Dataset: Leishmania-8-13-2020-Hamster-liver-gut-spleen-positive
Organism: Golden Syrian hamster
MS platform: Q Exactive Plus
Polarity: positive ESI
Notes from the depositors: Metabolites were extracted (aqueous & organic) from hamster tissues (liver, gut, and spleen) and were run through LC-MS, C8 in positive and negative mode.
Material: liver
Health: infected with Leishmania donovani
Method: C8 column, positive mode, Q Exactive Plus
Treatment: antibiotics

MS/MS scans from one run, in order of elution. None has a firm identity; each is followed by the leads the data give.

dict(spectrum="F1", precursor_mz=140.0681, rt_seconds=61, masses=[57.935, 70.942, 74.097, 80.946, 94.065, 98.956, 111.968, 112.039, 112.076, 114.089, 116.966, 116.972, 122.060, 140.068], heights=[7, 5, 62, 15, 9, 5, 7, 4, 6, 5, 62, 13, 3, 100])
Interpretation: Reads as inorganic or metal-containing ion. A better scan would help confirm this.

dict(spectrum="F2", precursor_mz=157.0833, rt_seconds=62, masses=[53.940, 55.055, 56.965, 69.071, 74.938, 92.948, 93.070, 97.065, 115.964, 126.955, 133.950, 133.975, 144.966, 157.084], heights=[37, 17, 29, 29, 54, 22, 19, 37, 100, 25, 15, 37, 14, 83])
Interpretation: Tentative composition C6H14NaO3+. This spectrum alone may not be enough to confirm it. Some main peaks are unassigned, so the spectrum may be mixed.

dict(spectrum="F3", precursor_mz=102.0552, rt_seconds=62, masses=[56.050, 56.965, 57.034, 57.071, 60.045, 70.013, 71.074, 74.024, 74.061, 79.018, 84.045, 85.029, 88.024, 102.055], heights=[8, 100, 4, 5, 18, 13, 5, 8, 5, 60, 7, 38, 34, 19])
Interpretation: Tentative composition C4H8NO2+. Some main peaks are unassigned, so the spectrum may be mixed.

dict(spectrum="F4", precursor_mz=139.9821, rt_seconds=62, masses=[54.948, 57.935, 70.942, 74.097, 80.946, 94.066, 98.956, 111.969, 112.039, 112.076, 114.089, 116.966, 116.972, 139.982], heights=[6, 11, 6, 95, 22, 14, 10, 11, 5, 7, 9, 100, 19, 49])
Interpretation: Reads as inorganic or metal-containing ion. A better scan would help confirm this.

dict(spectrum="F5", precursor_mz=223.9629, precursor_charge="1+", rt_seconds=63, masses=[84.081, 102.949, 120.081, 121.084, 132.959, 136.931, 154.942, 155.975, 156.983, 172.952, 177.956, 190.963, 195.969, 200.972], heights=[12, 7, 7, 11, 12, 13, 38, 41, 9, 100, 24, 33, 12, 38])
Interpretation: Reads as inorganic or metal-containing ion.

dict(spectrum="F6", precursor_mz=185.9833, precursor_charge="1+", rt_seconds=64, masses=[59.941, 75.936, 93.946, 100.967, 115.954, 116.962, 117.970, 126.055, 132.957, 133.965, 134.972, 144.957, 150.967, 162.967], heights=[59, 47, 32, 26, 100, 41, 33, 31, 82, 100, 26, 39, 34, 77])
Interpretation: Reads as inorganic or metal-containing ion.

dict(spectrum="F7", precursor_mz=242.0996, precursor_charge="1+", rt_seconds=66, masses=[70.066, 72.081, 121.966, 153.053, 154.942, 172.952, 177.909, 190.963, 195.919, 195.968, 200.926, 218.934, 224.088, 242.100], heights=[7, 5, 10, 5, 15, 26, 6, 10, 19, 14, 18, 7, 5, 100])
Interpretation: Ion formula C9H17NNaO5+; adduct and structure open. A better scan would help confirm this. Some main peaks are unassigned, so the spectrum may be mixed.

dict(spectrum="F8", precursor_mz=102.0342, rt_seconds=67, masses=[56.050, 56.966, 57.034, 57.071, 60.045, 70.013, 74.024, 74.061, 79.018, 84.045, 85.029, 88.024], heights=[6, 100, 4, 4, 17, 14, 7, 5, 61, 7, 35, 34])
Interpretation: No confident match or formula.
